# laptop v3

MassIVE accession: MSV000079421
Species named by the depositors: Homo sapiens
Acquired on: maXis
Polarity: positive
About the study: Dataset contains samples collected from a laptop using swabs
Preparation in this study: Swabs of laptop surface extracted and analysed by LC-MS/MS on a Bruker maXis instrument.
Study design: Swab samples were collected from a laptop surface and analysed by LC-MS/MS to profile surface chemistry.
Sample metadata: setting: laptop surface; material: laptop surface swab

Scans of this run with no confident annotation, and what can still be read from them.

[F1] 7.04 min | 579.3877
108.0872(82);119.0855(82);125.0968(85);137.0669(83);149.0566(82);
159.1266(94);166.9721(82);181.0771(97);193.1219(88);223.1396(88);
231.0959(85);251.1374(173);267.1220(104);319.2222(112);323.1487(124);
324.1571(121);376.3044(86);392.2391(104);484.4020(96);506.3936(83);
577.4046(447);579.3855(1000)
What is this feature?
Small ions: 125.0968 C8H13O+, 119.0855 C9H11+. No confident formula. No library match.

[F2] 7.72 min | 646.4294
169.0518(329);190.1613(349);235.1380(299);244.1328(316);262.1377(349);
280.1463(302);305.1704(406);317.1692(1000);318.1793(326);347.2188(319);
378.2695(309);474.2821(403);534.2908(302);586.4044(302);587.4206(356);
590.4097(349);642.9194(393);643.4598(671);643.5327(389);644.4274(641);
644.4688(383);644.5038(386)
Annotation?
No confident formula. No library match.

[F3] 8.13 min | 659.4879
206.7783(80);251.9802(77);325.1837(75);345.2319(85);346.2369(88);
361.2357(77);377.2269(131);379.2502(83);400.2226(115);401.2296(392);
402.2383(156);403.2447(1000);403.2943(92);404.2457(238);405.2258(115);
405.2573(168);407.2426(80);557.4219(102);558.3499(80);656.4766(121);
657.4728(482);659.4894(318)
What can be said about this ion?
Best ion formula, uncertain: C40H67O7+.

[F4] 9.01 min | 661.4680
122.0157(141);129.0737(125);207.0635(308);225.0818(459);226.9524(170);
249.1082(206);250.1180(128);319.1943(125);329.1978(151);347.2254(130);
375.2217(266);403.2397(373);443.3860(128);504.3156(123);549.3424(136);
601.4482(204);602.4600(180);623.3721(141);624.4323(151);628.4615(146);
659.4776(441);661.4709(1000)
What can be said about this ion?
Precursor loses C2H4O2 to 601.4482. No confident formula. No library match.

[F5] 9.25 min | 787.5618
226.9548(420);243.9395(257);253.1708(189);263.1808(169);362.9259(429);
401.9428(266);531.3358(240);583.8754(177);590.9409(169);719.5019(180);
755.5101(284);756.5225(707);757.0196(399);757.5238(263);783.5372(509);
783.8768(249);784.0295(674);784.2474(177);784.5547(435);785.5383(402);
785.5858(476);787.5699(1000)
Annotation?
Precursor loses CH5N to 756.5225, C5H8 to 719.5019. No confident formula. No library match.
